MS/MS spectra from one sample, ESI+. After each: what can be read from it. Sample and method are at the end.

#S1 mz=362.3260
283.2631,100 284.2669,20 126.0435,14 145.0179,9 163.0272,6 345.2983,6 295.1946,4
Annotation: Tentatively 2-(2-hydroxyethoxy)ethyl hexadecanoate, CCCCCCCCCCCCCCCC(=O)OCCOCCO or a related isomer (C20H40O4, [M+NH4]+). Likely class: Fatty Acyls. Confidence 0.68. RT = 15.9 min.
Peak formulas, by exact mass: 283.2631: C18H35O2+ loss of C2H9NO2 | 345.2983: C20H41O4+ loss of NH3
Chance of each structure for C20H40O4 [M+NH4]+: 2-(2-hydroxyethoxy)ethyl hexadecanoate, CCCCCCCCCCCCCCCC(=O)OCCOCCO, p=68% | 2-(2-hydroxyethoxy)ethyl 2-hexyldecanoate, CCCCCCCCC(CCCCCC)C(=O)OCCOCCO, p=3% | other, p=29%

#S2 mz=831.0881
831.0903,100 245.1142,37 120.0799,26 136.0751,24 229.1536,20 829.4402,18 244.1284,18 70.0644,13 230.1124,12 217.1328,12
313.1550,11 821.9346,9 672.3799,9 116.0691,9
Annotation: Low-mass fragments fit 120.0799 C8H10N+, 116.0691 C5H10NO2+, 70.0644 C4H8N+. Often a marker: 120.0799 (phenylalanine immonium), 70.0644 (proline immonium); isomers are possible. RT = 7.4 min

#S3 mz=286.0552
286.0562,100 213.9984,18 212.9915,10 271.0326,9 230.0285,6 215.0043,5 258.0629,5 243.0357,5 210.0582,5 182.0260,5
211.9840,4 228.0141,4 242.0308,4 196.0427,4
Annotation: Formula candidates: C12H16NO3S2+ (score 0.20, explains 89%); C9H12ClF3N3O2+ (score 0.12, explains 84%). RT = 7.6 min

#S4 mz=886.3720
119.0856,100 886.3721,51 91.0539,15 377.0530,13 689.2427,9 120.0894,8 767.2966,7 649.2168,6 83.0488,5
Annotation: Best ion formula, uncertain: C53H59O8P2+. What was isolated is the M+1 isotope of that ion. Confidence 0.65. RT = 17.9 min

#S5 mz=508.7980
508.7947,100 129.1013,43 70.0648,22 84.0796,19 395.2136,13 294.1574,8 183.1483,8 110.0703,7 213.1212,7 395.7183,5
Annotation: Low-mass fragments fit 110.0703 C5H8N3+, 84.0796 C5H10N+, 70.0648 C4H8N+. Often a marker: 110.0703 (histidine immonium), 84.0796 (lysine or pipecolate immonium), 70.0648 (proline immonium); isomers are possible. RT = 3.1 min

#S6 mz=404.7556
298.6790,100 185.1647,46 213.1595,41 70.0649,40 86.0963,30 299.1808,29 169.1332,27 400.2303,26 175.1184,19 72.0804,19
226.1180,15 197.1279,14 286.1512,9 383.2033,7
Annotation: Low-mass fragments fit 86.0963 C5H12N+, 72.0804 C4H10N+, 70.0649 C4H8N+. Often a marker: 86.0963 (leucine or isoleucine immonium), 70.0649 (proline immonium); isomers are possible. RT = 3.8 min

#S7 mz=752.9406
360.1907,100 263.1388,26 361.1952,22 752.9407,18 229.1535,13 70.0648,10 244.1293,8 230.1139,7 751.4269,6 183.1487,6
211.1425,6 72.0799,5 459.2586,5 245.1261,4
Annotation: Low-mass fragments fit 72.0799 C4H10N+, 70.0648 C4H8N+. RT = 7.4 min

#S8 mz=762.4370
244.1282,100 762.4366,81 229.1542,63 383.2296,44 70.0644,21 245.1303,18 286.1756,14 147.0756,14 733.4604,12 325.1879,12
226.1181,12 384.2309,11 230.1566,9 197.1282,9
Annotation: Low-mass fragments fit 147.0756 C5H11N2O3+, 70.0644 C4H8N+. Often a marker: 70.0644 (proline immonium); isomers are possible. RT = 7.6 min

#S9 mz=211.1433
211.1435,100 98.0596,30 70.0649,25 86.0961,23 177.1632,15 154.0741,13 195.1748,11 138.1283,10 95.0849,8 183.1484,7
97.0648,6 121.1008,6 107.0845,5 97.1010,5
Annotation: Likely Cyclo(proline-leucine), CC(C)CC1NC(=O)C2CCCN2C1=O or a close isomer (C11H18N2O2, [M+H]+). Likely class: Carboxylic acids and derivatives. Confidence 0.83. RT = 12.4 min.
Peak formulas, by exact mass: 70.0649: C4H8N+ | 86.0961: C5H12N+ | 95.0849: C7H11+ | 97.0648: C6H9O+ | 97.1010: C7H13+ | 98.0596: C5H8NO+ | 107.0845: C8H11+ | 121.1008: C9H13+ loss of C2H6N2O2 | 138.1283: C9H16N+ loss of C2H3NO2 | 154.0741: C7H10N2O2+• | 183.1484: C10H19N2O+ loss of CO | 211.1435: C11H19N2O2+ (precursor)
Chance of each structure for C11H18N2O2 [M+H]+: Cyclo(proline-leucine), CC(C)CC1NC(=O)C2CCCN2C1=O, p=83% | other, p=17%

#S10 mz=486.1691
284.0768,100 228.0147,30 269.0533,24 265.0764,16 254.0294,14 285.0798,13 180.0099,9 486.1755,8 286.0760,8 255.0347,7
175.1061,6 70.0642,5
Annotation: Formula candidates: C20H28N3O11+ (score 0.11, explains 93%). RT = 8.6 min

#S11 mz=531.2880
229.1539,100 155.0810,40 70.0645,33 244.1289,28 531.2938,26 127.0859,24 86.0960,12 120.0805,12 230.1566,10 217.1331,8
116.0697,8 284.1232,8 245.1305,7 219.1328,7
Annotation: Low-mass fragments fit 120.0805 C8H10N+, 116.0697 C5H10NO2+, 86.0960 C5H12N+, 70.0645 C4H8N+. Often a marker: 70.0645 (proline immonium); isomers are possible. RT = 5.9 min

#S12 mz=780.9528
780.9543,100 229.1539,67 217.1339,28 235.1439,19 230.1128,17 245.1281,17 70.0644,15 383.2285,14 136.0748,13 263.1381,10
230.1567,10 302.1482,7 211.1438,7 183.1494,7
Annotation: Low-mass fragments fit 70.0644 C4H8N+. Often a marker: 70.0644 (proline immonium); isomers are possible. RT = 8.2 min

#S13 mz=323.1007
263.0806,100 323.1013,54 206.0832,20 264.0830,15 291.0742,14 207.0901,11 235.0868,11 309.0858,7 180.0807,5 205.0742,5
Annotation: Tentatively COC(=O)c1cc2c([nH]c3ccccc32)c(-c2ccc(CO)o2)n1 (C18H14N2O4, [M+H]+). Confidence 0.51. RT = 8.3 min.
Peak formulas, by exact mass: 180.0807: C13H10N+ | 205.0742: C14H9N2+ | 206.0832: C14H10N2+• | 207.0901: C14H11N2+ | 235.0868: C15H11N2O+ loss of C3H4O3 | 263.0806: C16H11N2O2+ loss of C2H4O2 | 291.0742: C17H11N2O3+ loss of CH4O | 309.0858: C17H13N2O4+ loss of CH2 | 323.1013: C18H15N2O4+ (precursor)
Chance of each structure for C18H14N2O4 [M+H]+: COC(=O)c1cc2c([nH]c3ccccc32)c(-c2ccc(CO)o2)n1, p=51% | other, p=49%

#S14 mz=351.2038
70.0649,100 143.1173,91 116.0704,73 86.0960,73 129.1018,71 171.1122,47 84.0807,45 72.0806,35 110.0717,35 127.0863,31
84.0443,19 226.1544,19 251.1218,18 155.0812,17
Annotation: Low-mass fragments fit 116.0704 C5H10NO2+, 86.0960 C5H12N+, 84.0807 C5H10N+, 84.0443 C4H6NO+, 72.0806 C4H10N+, 70.0649 C4H8N+. Often a marker: 86.0960 (leucine or isoleucine immonium), 84.0807 (lysine or pipecolate immonium), 84.0443 (glutamate or glutamine fragment); isomers are possible. RT = 3.8 min

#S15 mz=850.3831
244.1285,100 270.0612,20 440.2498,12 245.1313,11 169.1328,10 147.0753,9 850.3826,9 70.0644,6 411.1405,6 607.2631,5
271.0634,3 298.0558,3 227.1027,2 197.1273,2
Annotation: Low-mass fragments fit 147.0753 C5H11N2O3+, 70.0644 C4H8N+. RT = 8.6 min

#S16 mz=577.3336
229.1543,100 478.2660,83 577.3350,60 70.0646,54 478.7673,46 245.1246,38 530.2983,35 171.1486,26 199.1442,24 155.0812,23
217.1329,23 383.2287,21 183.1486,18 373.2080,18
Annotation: Low-mass fragments fit 70.0646 C4H8N+. Often a marker: 70.0646 (proline immonium); isomers are possible. RT = 5.3 min

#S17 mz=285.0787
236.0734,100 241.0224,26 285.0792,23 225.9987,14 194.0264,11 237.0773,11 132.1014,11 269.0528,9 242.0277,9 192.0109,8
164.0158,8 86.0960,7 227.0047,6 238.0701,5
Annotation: Best ion formula, uncertain: C13H18NO2S2+. What was isolated is the M+1 isotope of that ion. Confidence 0.73. RT = 10.4 min

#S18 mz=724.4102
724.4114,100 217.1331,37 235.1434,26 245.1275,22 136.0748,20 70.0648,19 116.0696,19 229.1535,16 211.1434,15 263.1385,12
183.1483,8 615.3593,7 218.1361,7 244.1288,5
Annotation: Low-mass fragments fit 116.0696 C5H10NO2+, 70.0648 C4H8N+. Often a marker: 70.0648 (proline immonium); isomers are possible. RT = 7.6 min

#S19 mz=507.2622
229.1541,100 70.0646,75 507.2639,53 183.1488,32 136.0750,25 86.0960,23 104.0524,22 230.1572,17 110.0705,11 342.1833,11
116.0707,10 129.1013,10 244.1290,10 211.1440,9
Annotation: Ion C25H39N4O5S+, likely [M+H]+ of C25H38N4O5S; structure open. A better scan would help confirm this. Confidence 0.91. RT = 5.7 min.
Peak formulas, by exact mass: 70.0646: C4H8N+ | 86.0960: C5H12N+ | 104.0524: C4H10NS+ | 110.0705: C5H8N3+ | 116.0707: C5H10NO2+ | 129.1013: C6H13N2O+ | 136.0750: C8H10NO+ | 183.1488: C10H19N2O+ | 211.1440: C11H19N2O2+ | 244.1290: C10H18N3O4+ | 507.2639: C25H39N4O5S+ (precursor)

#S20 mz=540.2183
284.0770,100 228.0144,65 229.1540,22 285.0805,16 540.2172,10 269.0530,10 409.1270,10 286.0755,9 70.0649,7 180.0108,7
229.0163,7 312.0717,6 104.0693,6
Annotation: Low-mass fragments fit 104.0693 C4H10NO2+, 70.0649 C4H8N+. Formula candidates: C27H35NNaO9+ (score 0.25, explains 100%). RT = 9.9 min

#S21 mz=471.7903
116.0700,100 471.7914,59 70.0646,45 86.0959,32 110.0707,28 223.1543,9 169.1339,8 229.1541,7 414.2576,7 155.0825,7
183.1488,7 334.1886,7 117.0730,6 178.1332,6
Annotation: Low-mass fragments fit 169.1339 C9H17N2O+, 116.0700 C5H10NO2+, 86.0959 C5H12N+, 70.0646 C4H8N+. Often a marker: 86.0959 (leucine or isoleucine immonium), 70.0646 (proline immonium); isomers are possible. RT = 6.2 min

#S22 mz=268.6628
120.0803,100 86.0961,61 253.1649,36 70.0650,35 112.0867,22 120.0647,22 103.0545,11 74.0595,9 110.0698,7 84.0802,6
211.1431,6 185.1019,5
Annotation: Unknown. RT = 3.4 min

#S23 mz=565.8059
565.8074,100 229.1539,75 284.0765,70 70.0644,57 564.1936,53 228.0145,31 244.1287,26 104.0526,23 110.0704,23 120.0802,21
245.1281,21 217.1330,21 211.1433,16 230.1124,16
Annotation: Low-mass fragments fit 120.0802 C8H10N+, 110.0704 C5H8N3+, 70.0644 C4H8N+. Often a marker: 120.0802 (phenylalanine immonium), 110.0704 (histidine immonium), 70.0644 (proline immonium); isomers are possible. RT = 6.8 min

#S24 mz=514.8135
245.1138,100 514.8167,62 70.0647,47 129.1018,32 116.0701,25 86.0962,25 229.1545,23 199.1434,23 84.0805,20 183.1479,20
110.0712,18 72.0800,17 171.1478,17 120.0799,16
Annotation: Low-mass fragments fit 120.0799 C8H10N+, 116.0701 C5H10NO2+, 86.0962 C5H12N+, 84.0805 C5H10N+, 72.0800 C4H10N+, 70.0647 C4H8N+. Often a marker: 120.0799 (phenylalanine immonium), 86.0962 (leucine or isoleucine immonium), 84.0805 (lysine or pipecolate immonium); isomers are possible. RT = 4.6 min

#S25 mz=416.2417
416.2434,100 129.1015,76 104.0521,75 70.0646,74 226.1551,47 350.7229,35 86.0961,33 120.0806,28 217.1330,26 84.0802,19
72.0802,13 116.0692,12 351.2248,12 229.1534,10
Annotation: Low-mass fragments fit 120.0806 C8H10N+, 116.0692 C5H10NO2+, 86.0961 C5H12N+, 84.0802 C5H10N+, 72.0802 C4H10N+, 70.0646 C4H8N+. Often a marker: 120.0806 (phenylalanine immonium), 86.0961 (leucine or isoleucine immonium), 84.0802 (lysine or pipecolate immonium); isomers are possible. RT = 5.8 min

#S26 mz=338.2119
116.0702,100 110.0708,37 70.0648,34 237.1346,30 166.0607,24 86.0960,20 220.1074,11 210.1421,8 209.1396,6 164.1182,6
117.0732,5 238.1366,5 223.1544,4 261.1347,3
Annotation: Low-mass fragments fit 116.0702 C5H10NO2+, 86.0960 C5H12N+, 70.0648 C4H8N+. Often a marker: 86.0960 (leucine or isoleucine immonium), 70.0648 (proline immonium); isomers are possible. RT = 5.3 min

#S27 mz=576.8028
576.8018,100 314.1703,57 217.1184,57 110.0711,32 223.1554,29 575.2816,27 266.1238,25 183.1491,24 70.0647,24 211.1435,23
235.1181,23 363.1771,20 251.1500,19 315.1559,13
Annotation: Low-mass fragments fit 70.0647 C4H8N+. Often a marker: 70.0647 (proline immonium); isomers are possible. RT = 3.0 min

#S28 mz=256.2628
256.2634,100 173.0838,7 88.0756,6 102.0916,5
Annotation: The ion is C16H34NO+. May be an in-source fragment. Confidence 1.00. RT = 17.5 min.
Peak formulas, by exact mass: 88.0756: C4H10NO+ | 102.0916: C5H12NO+ | 256.2634: C16H34NO+ (precursor)

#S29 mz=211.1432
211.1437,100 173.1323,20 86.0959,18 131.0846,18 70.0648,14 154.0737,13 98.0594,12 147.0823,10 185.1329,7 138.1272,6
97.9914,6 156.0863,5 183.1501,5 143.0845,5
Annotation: Ion C11H19N2O2+, likely [M+H]+ of C11H18N2O2; structure open. Likely class: Carboxylic acids and derivatives. Confidence 0.97. RT = 13.0 min.
Peak formulas, by exact mass: 70.0648: C4H8N+ | 86.0959: C5H12N+ | 98.0594: C5H8NO+ | 131.0846: C10H11+ loss of CH8N2O2 | 138.1272: C9H16N+ loss of C2H3NO2 | 154.0737: C7H10N2O2+• | 211.1437: C11H19N2O2+ (precursor)
Chance of each structure for C11H18N2O2 [M+H]+: Cyclo(proline-leucine), CC(C)CC1NC(=O)C2CCCN2C1=O, p=22% | other, p=78%

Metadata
Organism: Burkholderia
Acquired on: impact
Preparation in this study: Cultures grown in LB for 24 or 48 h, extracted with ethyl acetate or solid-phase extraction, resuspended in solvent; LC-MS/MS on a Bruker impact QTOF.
Strain: Burkholderia cenocepacia C5424
Medium: LB
Time: 48 h
Extract: solid-phase extraction
Dataset: Burkholderia trimethoprim LB
Tags: Burkholderia, Trimethoprim
Accession: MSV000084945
